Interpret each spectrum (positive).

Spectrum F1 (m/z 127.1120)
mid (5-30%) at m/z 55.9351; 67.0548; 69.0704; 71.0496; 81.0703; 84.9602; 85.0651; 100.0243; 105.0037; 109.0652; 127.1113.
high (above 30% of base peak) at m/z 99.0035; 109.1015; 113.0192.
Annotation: Likely formula C8H14O ([M+H]+, ion C8H15O+). Retention 12.3 min.

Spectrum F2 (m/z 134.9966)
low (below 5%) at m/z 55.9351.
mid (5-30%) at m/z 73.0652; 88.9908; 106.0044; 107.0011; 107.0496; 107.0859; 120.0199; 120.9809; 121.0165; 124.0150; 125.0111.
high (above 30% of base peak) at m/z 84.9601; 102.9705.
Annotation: Reads as metal adduct ion. Retention 12.3 min.

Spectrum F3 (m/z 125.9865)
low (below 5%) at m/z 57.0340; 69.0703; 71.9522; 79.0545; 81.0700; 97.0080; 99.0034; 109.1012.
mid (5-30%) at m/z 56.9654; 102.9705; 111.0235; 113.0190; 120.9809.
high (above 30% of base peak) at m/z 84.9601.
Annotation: Reads as calcium adduct ion (CaC3H4NO2+). Retention 12.3 min.

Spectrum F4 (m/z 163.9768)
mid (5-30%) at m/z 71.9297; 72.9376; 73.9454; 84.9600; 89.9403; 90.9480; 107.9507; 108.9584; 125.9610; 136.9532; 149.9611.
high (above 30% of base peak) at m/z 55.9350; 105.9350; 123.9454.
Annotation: Reads as inorganic or metal-containing ion. Retention 12.3 min.

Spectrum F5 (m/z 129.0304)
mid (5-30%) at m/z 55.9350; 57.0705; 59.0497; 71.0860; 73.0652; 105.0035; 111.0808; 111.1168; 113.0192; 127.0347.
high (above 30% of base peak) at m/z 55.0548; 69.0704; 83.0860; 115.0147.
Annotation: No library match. No confident formula. Retention 12.3 min.

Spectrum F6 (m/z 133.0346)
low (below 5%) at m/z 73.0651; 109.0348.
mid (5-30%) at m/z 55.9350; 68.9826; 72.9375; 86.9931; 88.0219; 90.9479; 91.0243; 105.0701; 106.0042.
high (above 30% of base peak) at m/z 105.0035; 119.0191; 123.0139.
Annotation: Reads as magnesium adduct ion (MgC3H9O4+). Retention 12.3 min.

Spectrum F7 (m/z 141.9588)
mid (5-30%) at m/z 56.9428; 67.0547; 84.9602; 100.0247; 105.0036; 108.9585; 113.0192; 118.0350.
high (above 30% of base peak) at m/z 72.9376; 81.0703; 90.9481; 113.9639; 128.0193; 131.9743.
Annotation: Reads as iron adduct ion (FeC3H4NO2+). Retention 12.3 min.

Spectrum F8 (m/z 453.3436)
low (below 5%) at m/z 86.0968; 96.0810; 226.1918 [C12H24N3O+]; 227.1745; 228.1587; 321.2650; 323.2523; 340.2586.
mid (5-30%) at m/z 114.0916 [C6H12NO+]; 209.1651 [C12H21N2O+]; 322.2489 [C18H32N3O2+ (C6H13NO2 lost)]; 436.3358.
high (above 30% of base peak) at m/z 435.3329 [C24H43N4O3+ (H2O lost)]; 453.3434 [C24H45N4O4+ (precursor)].
Annotation: Tentatively O=C1CCCCCNC(=O)CCCCCNC(=O)CCCCCNC(=O)CCCCCN1 (C24H44N4O4, [M+H]+). Likely class: Lactams. Retention 12.3 min.
Ranked candidates for C24H44N4O4 [M+H]+: 0.65 O=C1CCCCCNC(=O)CCCCCNC(=O)CCCCCNC(=O)CCCCCN1; 0.35 other

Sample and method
Sample origin: Pavona decussata
Mass spectrometer: ThermoTM Q-ExactiveTM mass spectrometer
Preparation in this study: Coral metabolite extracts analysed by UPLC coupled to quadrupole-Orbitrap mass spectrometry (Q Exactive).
Sample metadata: material: coral
Project: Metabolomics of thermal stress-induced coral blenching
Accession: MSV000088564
